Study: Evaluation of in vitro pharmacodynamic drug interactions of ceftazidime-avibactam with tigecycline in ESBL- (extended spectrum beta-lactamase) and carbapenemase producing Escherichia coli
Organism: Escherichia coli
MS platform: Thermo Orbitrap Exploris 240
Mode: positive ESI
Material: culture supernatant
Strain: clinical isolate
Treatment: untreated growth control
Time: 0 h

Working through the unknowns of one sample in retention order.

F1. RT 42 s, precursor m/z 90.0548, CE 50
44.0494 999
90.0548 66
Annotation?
[M+H]+ of C3H7NO2; best candidate, uncertain: Alanine, CC(N)C(=O)O. Likely class: Carboxylic acids and derivatives.
Chance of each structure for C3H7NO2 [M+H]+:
51% Alanine, CC(N)C(=O)O
13% Sarcosine, CNCC(=O)O
36% none of these
Peaks:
90.0548 = C3H8NO2+ precursor
44.0494 = C2H6N+ loss of CH2O2

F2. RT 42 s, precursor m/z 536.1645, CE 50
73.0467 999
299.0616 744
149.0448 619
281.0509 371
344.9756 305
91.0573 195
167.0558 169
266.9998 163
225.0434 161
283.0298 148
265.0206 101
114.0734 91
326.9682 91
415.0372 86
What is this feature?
Fragments with one fitting formula: 167.0558 C6H7N4O2+, 149.0448 C5H9O5+. No confident formula. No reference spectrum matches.

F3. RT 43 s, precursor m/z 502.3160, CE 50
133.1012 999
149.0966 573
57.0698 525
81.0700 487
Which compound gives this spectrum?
[M+NH4]+ of C29H40O6; best candidate, uncertain: CCCc1ccc(C2OC(C(O)CO)C3OC(c4ccc(CCC)cc4)OC(CCC)C3O2)cc1.
Chance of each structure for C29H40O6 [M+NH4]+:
65% CCCc1ccc(C2OC(C(O)CO)C3OC(c4ccc(CCC)cc4)OC(CCC)C3O2)cc1
6% CCC(C)C(=O)OC1CC2CC1C1C3CC(CC3C(=O)OCOC3C4CC5CC(C4)C(=O)C3C5)C21
29% none of these
Peaks:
149.0966 = C10H13O+
133.1012 = C10H13+
81.0700 = C6H9+
57.0698 = C4H9+

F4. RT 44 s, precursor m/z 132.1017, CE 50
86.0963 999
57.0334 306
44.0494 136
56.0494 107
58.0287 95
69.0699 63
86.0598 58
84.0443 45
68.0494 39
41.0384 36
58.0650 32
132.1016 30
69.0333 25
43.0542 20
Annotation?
Likely Leucine, CC(C)CC(N)C(=O)O or a close isomer (C6H13NO2, [M+H]+). Likely class: Carboxylic acids and derivatives.
Chance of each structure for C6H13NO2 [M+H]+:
84% Leucine, CC(C)CC(N)C(=O)O
16% none of these
Peaks:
132.1016 = C6H14NO2+ precursor
86.0963 = C5H12N+ loss of CH2O2
86.0598 = C4H8NO+ loss of C2H6O
84.0443 = C4H6NO+ loss of C2H8O
69.0699 = C5H9+ loss of CH5NO2
58.0287 = C2H4NO+ loss of C4H10O
57.0334 = C3H5O+ loss of C3H9NO
56.0494 = C3H6N+ loss of C3H8O2
44.0494 = C2H6N+ loss of C4H8O2

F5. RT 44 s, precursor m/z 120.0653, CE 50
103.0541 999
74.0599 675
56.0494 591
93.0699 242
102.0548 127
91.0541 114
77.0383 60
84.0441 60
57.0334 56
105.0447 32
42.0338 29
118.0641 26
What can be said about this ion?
Ion formula C4H10NO3+; adduct and structure open. Likely class: Carboxylic acids and derivatives.
Peaks:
102.0548 = C4H8NO2+ loss of H2O
84.0441 = C4H6NO+ loss of 2 H2O
74.0599 = C3H8NO+ loss of CH2O2
57.0334 = C3H5O+ loss of CH5NO2
56.0494 = C3H6N+ loss of CH2O2 + H2O

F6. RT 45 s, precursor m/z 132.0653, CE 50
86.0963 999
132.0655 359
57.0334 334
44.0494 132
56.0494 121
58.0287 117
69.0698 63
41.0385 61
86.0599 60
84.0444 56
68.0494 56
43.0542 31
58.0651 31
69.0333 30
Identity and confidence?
Ion formula C5H10NO3+; adduct and structure open. The spectrum may be mixed.

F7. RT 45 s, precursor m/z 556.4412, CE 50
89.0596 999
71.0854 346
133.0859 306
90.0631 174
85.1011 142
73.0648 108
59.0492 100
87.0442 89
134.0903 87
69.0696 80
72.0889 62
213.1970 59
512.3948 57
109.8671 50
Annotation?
Tentatively Octaethylene glycol monododecyl ether, CCCCCCCCCCCCOCCOCCOCCOCCOCCOCCOCCOCCO or a related isomer (C28H58O9, [M+NH4]+). Likely class: Organooxygen compounds.
Chance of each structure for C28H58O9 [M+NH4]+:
66% Octaethylene glycol monododecyl ether, CCCCCCCCCCCCOCCOCCOCCOCCOCCOCCOCCOCCO
34% none of these
Peaks:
133.0859 = C6H13O3+
89.0596 = C4H9O2+
87.0442 = C4H7O2+
85.1011 = C6H13+
73.0648 = C4H9O+
71.0854 = C5H11+
69.0696 = C5H9+
59.0492 = C3H7O+

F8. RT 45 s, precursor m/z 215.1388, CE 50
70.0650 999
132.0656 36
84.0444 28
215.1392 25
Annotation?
Likely H-Pro-Val-OH, CC(C)C(NC(=O)C1CCCN1)C(=O)O or a close isomer (C10H18N2O3, [M+H]+).
Chance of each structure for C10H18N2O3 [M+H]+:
78% H-Pro-Val-OH, CC(C)C(NC(=O)C1CCCN1)C(=O)O
22% none of these
Peaks:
215.1392 = C10H19N2O3+ precursor
70.0650 = C4H8N+
